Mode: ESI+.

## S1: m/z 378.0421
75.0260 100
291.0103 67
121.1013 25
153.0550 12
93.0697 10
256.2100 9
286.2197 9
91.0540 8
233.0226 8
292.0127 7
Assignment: Tentative formulas, best first: C12H16N3O7S2+ 0.67. The first would be C12H15N3O7S2 as [M+H]+. Under C12H16N3O7S2+: fragment formulas: 291.0103 C9H11N2O5S2+, 233.0226 C7H9N2O5S+, 153.0550 C8H9O3+, 121.1013 C9H13+, 93.0697 C7H9+, 91.0540 C7H7+, 75.0260 C3H7S+. RT 10.3 min.

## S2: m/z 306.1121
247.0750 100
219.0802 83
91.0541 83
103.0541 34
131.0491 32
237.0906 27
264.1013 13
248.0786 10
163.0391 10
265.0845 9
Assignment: Tentative formulas, best first: C19H16NO3+ 0.84. Under C19H16NO3+: peaks explained: 264.1013 C17H14NO2+, 247.0750 C17H11O2+, 237.0906 C16H13O2+, 219.0802 C16H11O+, 163.0391 C9H7O3+, 131.0491 C9H7O+, 103.0541 C8H7+, 91.0541 C7H7+. Mass differences fit C2H2O to 264.1013. RT 10.3 min.

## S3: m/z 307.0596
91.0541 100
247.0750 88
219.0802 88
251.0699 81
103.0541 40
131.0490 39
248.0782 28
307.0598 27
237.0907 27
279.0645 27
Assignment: The ion is C18H11O5+. Estimated probability 0.99. RT 10.3 min.
Fragment ions: m/z 307.0598 C18H11O5+ precursor; m/z 279.0645 C17H11O4+ loss of CO; m/z 251.0699 C16H11O3+ loss of C2O2; m/z 219.0802 C16H11O+ loss of C2O4

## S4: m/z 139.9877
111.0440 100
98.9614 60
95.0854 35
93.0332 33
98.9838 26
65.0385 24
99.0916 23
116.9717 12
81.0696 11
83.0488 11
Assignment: Unknown. RT 10.3 min.

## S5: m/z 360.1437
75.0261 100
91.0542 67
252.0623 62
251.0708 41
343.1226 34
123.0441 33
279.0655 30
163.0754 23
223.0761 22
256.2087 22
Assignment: Best ion formula, uncertain: C19H22NO6+. Estimated probability 0.82. RT 10.3 min.
Fragment ions: m/z 279.0655 C17H11O4+ loss of C2H11NO2; m/z 252.0623 C12H12O6+•; m/z 251.0708 C16H11O3+; m/z 223.0761 C15H11O2+; m/z 163.0754 C10H11O2+; m/z 123.0441 C7H7O2+; m/z 91.0542 C7H7+

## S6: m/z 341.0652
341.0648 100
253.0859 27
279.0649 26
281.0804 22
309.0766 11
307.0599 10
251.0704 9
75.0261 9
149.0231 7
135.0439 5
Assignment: Best ion formula, uncertain: C18H13O7+. Estimated probability 0.89. RT 10.3 min.
Fragment ions: m/z 341.0648 C18H13O7+ precursor; m/z 279.0649 C17H11O4+ loss of CH2O3; m/z 253.0859 C16H13O3+ loss of C2O4; m/z 251.0704 C16H11O3+ loss of C2H2O4; m/z 149.0231 C8H5O3+; m/z 135.0439 C8H7O2+
Structure candidates for C18H12O7 [M+H]+, most likely first: Salvianolic acid G, O=C(O)C1Cc2ccc(O)c3c2C(=Cc2ccc(O)c(O)c2O3)C1=O 35%; O=C(O)C1Cc2ccc(O)c3c2C(=Cc2cc(O)cc(O)c2O3)C1=O 9%; O=C1OC(=Cc2ccc(O)c(O)c2)C(O)=C(c2ccc(O)cc2)C1=O 3%; none of these 53%

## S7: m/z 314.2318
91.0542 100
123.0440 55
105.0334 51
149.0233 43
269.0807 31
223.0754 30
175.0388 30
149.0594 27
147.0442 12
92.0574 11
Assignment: Best ion formula, uncertain: C17H32NO4+. This spectrum alone may not be enough to confirm it. Estimated probability 0.55. RT 10.3 min.
Fragment ions: m/z 149.0594 C9H9O2+; m/z 147.0442 C9H7O2+; m/z 123.0440 C7H7O2+; m/z 105.0334 C7H5O+; m/z 91.0542 C7H7+

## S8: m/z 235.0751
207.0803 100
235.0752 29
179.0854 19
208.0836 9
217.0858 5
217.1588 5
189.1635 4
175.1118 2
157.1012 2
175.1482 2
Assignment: Likely formula C16H10O2 ([M+H]+, ion C16H11O2+). Estimated probability 0.83. RT 10.3 min.
Fragment ions: m/z 235.0752 C16H11O2+ precursor; m/z 207.0803 C15H11O+ loss of CO; m/z 179.0854 C14H11+ loss of C2O2
Structure candidates for C16H10O2 [M+H]+, most likely first: anthracene-9,10-dialdehyde, O=Cc1c2ccccc2c(C=O)c2ccccc12 23%; 3H-phenanthro[9,10-b]furan-2-one, O=C1Cc2c(c3ccccc3c3ccccc23)O1 10%; phenanthrene-3,6-dicarbaldehyde, O=Cc1ccc2ccc3ccc(C=O)cc3c2c1 5%; phenanthrene-2,7-dicarbaldehyde, O=Cc1ccc2c(ccc3cc(C=O)ccc32)c1 3%; none of these 59%

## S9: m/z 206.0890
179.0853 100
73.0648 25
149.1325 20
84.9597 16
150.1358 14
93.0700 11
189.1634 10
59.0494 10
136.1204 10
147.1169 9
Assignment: Best ion formula, uncertain: C12H13O3+. The selected precursor is its M+1 isotope peak. RT 10.3 min.

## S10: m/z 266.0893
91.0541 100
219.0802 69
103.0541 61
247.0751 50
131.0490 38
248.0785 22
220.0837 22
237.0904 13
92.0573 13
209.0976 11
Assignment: Low-mass fragments fit 103.0541 C8H7+, 91.0541 C7H7+. Possible markers: 91.0541 (benzyl or tropylium). RT 10.3 min.

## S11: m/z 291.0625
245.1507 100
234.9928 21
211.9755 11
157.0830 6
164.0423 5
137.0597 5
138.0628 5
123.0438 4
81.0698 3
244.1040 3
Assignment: Best ion formula, uncertain: C16H12NaO4+. Another ion of the same compound would help confirm this. Some main peaks are unassigned, so the spectrum may be mixed. RT 10.4 min.

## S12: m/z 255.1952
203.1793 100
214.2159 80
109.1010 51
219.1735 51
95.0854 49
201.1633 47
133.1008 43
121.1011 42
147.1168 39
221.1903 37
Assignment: Likely formula C15H26O3 ([M+H]+, ion C15H27O3+). Estimated probability 0.84. RT 10.4 min.
Fragment ions: m/z 219.1735 C15H23O+ loss of 2 H2O; m/z 201.1633 C15H21+ loss of 3 H2O; m/z 133.1008 C10H13+; m/z 121.1011 C9H13+; m/z 109.1010 C8H13+; m/z 95.0854 C7H11+

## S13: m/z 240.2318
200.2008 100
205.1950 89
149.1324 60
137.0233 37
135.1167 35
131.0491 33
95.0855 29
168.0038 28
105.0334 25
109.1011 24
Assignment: Best ion formula, uncertain: C15H30NO+. Estimated probability 0.82. RT 10.4 min.
Fragment ions: m/z 205.1950 C15H25+ loss of H2O + NH3; m/z 200.2008 C12H26NO+ loss of C3H4; m/z 109.1011 C8H13+; m/z 95.0855 C7H11+

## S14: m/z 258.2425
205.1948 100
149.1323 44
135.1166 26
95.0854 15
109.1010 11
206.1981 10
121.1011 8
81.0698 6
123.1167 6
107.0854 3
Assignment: [M+NH4]+ of C15H28O2; best candidate, uncertain: CC(C)(O)C1CCC2(C)CCCC(C)(O)C2C1. Estimated probability 0.64. RT 10.4 min.
Fragment ions: m/z 205.1948 C15H25+ loss of 2 H2O + NH3; m/z 135.1166 C10H15+; m/z 123.1167 C9H15+; m/z 121.1011 C9H13+; m/z 109.1010 C8H13+; m/z 95.0854 C7H11+; m/z 81.0698 C6H9+
Structure candidates for C15H28O2 [M+NH4]+, most likely first: CC(C)(O)C1CCC2(C)CCCC(C)(O)C2C1 64%; Auberganol, CC1C(O)CCC2(C)CCC(C(C)(C)O)CC12 5%; Cyclonerodiol, CC(C)=CCCC(C)(O)C1CCC(C)(O)C1C 4%; none of these 27%

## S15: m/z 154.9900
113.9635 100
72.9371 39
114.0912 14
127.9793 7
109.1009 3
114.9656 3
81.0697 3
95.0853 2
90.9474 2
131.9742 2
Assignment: Likely inorganic or metal-containing ion. Estimated probability 0.80. RT 10.4 min.

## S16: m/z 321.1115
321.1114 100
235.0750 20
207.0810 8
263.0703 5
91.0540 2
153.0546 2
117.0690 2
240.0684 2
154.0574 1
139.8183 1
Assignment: Likely formula C20H16O4 ([M+H]+, ion C20H17O4+). Estimated probability 0.72. RT 10.5 min.
Fragment ions: m/z 321.1114 C20H17O4+ precursor; m/z 263.0703 C17H11O3+ loss of C3H6O; m/z 235.0750 C16H11O2+ loss of C4H6O2; m/z 207.0810 C15H11O+; m/z 153.0546 C8H9O3+; m/z 117.0690 C9H9+; m/z 91.0540 C7H7+

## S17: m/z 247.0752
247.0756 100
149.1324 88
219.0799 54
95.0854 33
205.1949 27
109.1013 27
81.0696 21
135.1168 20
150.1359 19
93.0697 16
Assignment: Best ion formula, uncertain: C17H11O2+. This scan alone may not settle the call. RT 10.5 min.

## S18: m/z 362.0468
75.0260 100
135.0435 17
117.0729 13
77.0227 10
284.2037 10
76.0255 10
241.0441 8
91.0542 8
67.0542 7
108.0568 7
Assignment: Tentative formulas, best first: C12H16N3O6S2+ 0.63. The first would be C12H15N3O6S2 as [M+H]+. Under C12H16N3O6S2+: main product ions: 135.0435 C8H7O2+, 117.0729 C6H13S+, 91.0542 C7H7+, 77.0227 C2H5O3+, 75.0260 C3H7S+, 67.0542 C5H7+. RT 10.5 min.

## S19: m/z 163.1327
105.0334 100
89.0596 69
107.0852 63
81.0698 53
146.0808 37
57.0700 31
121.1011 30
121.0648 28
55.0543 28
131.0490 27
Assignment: Likely formula C8H18O3 ([M+H]+, ion C8H19O3+). RT 10.5 min.

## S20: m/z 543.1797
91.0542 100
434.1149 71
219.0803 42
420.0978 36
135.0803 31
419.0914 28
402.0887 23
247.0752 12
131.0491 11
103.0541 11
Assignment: Tentative formulas, best first: C35H27O6+ 0.58. Under C35H27O6+: fragments: 419.0914 C27H15O5+, 247.0752 C17H11O2+, 219.0803 C16H11O+, 135.0803 C9H11O+, 131.0491 C9H7O+, 103.0541 C8H7+, 91.0542 C7H7+. RT 10.6 min.

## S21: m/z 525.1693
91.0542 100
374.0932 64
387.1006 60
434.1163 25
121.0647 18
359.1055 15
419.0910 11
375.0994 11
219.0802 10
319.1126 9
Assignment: Low-mass fragments fit 121.0647 C8H9O+, 91.0542 C7H7+. Possible markers: 91.0542 (benzyl or tropylium). RT 10.6 min.

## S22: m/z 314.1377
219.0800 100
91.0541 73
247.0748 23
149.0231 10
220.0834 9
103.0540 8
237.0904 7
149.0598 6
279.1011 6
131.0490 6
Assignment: Best ion formula, uncertain: C18H20NO4+. Estimated probability 0.81. RT 10.6 min.
Fragment ions: m/z 279.1011 C18H15O3+ loss of H2O + NH3; m/z 247.0748 C17H11O2+ loss of CH9NO2; m/z 237.0904 C16H13O2+ loss of C2H7NO2; m/z 219.0800 C16H11O+ loss of C2H9NO3; m/z 149.0598 C9H9O2+; m/z 149.0231 C8H5O3+; m/z 131.0490 C9H7O+; m/z 103.0540 C8H7+; m/z 91.0541 C7H7+

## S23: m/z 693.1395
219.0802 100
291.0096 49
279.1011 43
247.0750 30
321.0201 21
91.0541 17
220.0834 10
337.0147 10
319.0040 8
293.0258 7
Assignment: Tentative formulas, best first: C29H29N2O18+ 0.62. Under C29H29N2O18+: main product ions: 337.0147 C9H9N2O12+, 321.0201 C9H9N2O11+, 319.0040 C9H7N2O11+, 293.0258 C8H9N2O10+, 291.0096 C8H7N2O10+, 279.1011 C18H15O3+, 247.0750 C17H11O2+, 219.0802 C16H11O+, 91.0541 C7H7+. RT 10.6 min.

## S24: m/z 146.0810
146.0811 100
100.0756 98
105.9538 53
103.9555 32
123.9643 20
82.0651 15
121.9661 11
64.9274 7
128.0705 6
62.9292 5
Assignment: Best ion formula, uncertain: C6H12NO3+. RT 10.6 min.

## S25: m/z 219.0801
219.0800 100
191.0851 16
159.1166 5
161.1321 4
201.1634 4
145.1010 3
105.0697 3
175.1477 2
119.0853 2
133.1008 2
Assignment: The ion is C16H11O+. May be an in-source fragment. RT 10.6 min.

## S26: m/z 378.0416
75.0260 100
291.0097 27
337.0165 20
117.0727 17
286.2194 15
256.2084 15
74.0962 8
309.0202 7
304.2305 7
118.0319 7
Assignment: Best ion formula, uncertain: C14H13N5O4PS+. Estimated probability 0.63. RT 10.6 min.
Fragment ions: m/z 309.0202 C11H10N4O3PS+ loss of C3H3NO; m/z 118.0319 C4H8NOS+; m/z 75.0260 C3H7S+

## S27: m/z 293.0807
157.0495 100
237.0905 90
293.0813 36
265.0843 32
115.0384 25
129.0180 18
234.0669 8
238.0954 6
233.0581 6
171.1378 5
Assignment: The ion is C18H13O4+. RT 10.7 min.

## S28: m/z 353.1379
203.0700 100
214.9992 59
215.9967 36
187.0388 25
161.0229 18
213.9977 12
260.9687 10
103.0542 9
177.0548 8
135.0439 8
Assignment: Likely formula C21H20O5 ([M+H]+, ion C21H21O5+). Estimated probability 0.82. RT 10.7 min.
Fragment ions: m/z 203.0700 C12H11O3+; m/z 187.0388 C11H7O3+; m/z 177.0548 C10H9O3+; m/z 161.0229 C9H5O3+; m/z 135.0439 C8H7O2+; m/z 103.0542 C8H7+

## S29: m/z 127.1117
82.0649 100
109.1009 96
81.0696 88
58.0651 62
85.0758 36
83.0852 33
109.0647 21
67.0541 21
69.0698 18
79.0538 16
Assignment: Likely formula C8H14O ([M+H]+, ion C8H15O+). RT 10.7 min.

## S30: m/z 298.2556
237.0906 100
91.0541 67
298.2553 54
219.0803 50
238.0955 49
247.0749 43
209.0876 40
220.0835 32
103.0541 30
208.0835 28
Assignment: Low-mass fragments fit 91.0541 C7H7+. Possible markers: 91.0541 (benzyl or tropylium). RT 10.7 min.

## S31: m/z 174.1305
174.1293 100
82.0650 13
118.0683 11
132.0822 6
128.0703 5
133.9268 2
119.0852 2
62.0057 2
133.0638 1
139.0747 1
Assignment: Mass differences fit C4H8 to 118.0683. RT 10.8 min.

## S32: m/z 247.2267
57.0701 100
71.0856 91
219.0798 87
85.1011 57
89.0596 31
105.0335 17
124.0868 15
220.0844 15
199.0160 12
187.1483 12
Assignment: Likely formula C14H30O3 ([M+H]+, ion C14H31O3+). Estimated probability 0.81. RT 10.8 min.
Fragment ions: m/z 85.1011 C6H13+; m/z 71.0856 C5H11+; m/z 57.0701 C4H9+
Structure candidates for C14H30O3 [M+H]+, most likely first: 2-(2-decoxyethoxy)ethanol, CCCCCCCCCCOCCOCCO 46%; none of these 54%

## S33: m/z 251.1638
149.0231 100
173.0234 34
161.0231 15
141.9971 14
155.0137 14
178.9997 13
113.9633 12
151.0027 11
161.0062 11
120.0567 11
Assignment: Likely formula C15H22O3 ([M+H]+, ion C15H23O3+). Some main peaks are unassigned, so the spectrum may be mixed. RT 10.8 min.

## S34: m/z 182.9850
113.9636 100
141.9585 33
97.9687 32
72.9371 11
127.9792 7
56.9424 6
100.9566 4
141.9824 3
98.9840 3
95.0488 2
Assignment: Likely inorganic or metal-containing ion. Estimated probability 0.80. RT 10.8 min.

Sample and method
Listed for the study as a whole: Bacteria, Fungi
MS platform: Q Exactive Plus
Study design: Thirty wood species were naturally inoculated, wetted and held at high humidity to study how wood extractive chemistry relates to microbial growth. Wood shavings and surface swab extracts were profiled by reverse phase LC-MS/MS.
Method: reverse phase LC-MS/MS, Q Exactive Plus
Material: wood shavings extract
Extract: 50% methanol soak
Title: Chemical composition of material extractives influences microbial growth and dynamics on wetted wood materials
